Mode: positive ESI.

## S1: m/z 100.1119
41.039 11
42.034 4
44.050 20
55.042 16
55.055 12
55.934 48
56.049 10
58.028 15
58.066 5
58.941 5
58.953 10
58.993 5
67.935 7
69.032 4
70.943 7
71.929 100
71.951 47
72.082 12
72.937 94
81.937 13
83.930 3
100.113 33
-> Likely formula C6H13N ([M+H]+, ion C6H14N+). Some main peaks are unassigned, so the spectrum may be mixed. RT 2.2 min.

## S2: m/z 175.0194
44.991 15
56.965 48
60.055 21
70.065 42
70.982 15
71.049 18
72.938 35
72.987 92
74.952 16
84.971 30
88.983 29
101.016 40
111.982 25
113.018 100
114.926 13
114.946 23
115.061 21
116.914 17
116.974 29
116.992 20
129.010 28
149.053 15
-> No confident match or formula. RT 2.3 min.

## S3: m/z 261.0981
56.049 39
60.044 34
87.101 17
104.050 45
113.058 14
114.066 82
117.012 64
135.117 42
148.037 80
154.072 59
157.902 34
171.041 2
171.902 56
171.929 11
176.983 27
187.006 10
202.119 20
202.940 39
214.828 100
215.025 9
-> Low-mass fragments fit 104.050 C7H6N+, 60.044 C2H6NO+, 56.049 C3H6N+. RT 2.3 min.

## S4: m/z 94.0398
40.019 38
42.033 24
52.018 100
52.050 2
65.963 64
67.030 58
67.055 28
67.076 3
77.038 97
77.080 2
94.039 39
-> Likely formula C4H3N3 ([M+H]+, ion C4H4N3+). RT 2.3 min.

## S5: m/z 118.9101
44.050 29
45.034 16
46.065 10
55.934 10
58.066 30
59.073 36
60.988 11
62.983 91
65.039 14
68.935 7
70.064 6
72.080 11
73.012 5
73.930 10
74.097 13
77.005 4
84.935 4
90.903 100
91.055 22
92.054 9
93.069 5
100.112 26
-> No confident match or formula. RT 2.3 min.

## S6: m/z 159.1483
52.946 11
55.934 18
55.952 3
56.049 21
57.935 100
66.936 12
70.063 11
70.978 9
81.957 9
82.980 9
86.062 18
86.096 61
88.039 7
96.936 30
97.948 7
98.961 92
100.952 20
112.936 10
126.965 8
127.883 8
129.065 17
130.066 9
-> Low-mass fragments fit 86.096 C5H12N+, 56.049 C3H6N+. RT 2.3 min.

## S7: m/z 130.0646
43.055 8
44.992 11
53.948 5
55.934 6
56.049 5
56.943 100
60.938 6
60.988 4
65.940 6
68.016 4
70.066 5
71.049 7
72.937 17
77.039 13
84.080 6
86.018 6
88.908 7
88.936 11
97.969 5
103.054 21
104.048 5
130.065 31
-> Mass differences fit HCN to 103.054. Low-mass fragments fit 103.054 C8H7+, 77.039 C6H5+. RT 2.4 min.

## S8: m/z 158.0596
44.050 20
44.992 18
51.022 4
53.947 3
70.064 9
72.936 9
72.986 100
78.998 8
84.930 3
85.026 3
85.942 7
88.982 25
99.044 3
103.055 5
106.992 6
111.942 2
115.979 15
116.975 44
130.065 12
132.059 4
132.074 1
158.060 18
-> Mass differences fit CO to 130.065. Low-mass fragments fit 130.065 C9H8N+, 44.050 C2H6N+. RT 2.4 min.

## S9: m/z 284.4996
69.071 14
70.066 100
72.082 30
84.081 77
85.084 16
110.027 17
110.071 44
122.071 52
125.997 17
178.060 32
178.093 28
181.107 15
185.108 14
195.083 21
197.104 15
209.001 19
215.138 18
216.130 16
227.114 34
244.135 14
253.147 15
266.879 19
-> Low-mass fragments fit 84.081 C5H10N+, 72.082 C4H10N+, 70.066 C4H8N+, 69.071 C5H9+. RT 2.5 min.

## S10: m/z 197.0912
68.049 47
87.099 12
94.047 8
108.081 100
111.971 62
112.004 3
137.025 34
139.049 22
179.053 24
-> Best ion formula, uncertain: C9H13N2O3+. RT 2.5 min.
Assigned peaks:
  68.049 C4H6N+ loss of C5H7NO3
  108.081 C7H10N+ loss of C2H3NO3
  139.049 C6H7N2O2+ loss of C3H6O

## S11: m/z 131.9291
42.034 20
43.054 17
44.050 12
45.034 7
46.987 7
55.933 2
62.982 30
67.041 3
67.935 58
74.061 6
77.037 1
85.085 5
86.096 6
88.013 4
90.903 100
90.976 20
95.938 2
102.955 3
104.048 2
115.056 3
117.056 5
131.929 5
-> Reads as inorganic or metal-containing ion. RT 2.6 min.

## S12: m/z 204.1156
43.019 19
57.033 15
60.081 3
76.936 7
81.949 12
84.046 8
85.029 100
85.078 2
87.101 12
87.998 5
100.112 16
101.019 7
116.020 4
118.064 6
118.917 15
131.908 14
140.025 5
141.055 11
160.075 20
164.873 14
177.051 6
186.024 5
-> Low-mass fragments fit 100.112 C6H14N+, 57.033 C3H5O+. RT 2.6 min.

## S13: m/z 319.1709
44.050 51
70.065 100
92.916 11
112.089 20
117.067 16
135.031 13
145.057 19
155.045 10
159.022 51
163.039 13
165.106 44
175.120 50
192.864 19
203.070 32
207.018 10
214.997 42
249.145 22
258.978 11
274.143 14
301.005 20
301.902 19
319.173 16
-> Low-mass fragments fit 70.065 C4H8N+, 44.050 C2H6N+. RT 2.6 min.

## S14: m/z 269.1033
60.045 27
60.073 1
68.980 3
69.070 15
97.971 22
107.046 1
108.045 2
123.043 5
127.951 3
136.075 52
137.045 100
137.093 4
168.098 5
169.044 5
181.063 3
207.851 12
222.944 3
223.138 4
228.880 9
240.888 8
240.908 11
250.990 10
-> Tentative formulas, best first: C14H13N4O2+ 0.35. Low-mass fragments fit 69.070 C5H9+, 60.045 C2H6NO+. RT 2.7 min.

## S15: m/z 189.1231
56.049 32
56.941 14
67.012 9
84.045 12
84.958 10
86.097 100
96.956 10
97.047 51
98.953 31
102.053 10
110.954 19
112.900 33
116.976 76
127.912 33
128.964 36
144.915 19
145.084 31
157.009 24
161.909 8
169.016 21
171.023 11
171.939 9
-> Likely formula C8H16N2O3 ([M+H]+, ion C8H17N2O3+). Some main peaks are unassigned, so the spectrum may be mixed. RT 2.7 min.

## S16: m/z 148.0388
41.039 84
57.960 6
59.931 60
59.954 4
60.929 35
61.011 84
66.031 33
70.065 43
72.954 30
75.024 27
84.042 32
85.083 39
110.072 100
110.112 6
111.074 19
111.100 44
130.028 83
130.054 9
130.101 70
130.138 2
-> Best ion formula, uncertain: C8H6NO2+. The call may need more than this one scan. Some main peaks are unassigned, so the spectrum may be mixed. RT 2.7 min.

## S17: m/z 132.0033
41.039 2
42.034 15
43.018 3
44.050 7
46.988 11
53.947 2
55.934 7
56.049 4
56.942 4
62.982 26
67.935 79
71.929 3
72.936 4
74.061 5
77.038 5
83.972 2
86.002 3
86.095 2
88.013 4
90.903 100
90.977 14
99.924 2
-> Reads as inorganic or metal-containing ion. RT 2.7 min.

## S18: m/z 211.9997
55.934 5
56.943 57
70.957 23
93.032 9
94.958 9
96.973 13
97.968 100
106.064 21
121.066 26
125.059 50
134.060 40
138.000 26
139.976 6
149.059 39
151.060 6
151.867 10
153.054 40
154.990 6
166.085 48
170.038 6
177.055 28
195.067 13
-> Mass differences fit C2H2O3 to 138.000. RT 2.7 min.

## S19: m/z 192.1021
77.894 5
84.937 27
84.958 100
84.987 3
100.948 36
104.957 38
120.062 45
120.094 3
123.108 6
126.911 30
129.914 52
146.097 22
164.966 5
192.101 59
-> Mass differences fit CH2O2 to 146.097. Low-mass fragments fit 146.097 C10H12N+. RT 2.8 min.

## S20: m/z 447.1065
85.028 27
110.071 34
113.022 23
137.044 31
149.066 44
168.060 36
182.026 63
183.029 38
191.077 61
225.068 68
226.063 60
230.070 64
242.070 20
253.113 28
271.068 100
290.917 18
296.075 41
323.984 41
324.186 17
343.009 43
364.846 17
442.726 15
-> Low-mass fragments fit 85.028 C4H5O2+. RT 2.8 min.

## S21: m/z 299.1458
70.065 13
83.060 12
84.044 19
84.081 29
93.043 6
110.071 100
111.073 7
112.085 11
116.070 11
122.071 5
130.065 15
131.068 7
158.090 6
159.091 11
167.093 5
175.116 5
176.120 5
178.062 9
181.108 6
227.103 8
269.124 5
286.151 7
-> Low-mass fragments fit 130.065 C9H8N+, 116.070 C5H10NO2+, 84.081 C5H10N+, 84.044 C4H6NO+, 83.060 C4H7N2+, 70.065 C4H8N+. RT 2.8 min.

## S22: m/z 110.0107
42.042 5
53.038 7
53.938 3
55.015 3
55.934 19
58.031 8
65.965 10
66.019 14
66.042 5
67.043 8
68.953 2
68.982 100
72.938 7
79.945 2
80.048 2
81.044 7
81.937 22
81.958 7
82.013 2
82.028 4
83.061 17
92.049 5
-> Unknown. RT 2.9 min.

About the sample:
Source: Homo sapiens
MS platform: 6545 Q-TOF LC/MS
Dose: 5 uL injection
Method: reversed-phase LC
Data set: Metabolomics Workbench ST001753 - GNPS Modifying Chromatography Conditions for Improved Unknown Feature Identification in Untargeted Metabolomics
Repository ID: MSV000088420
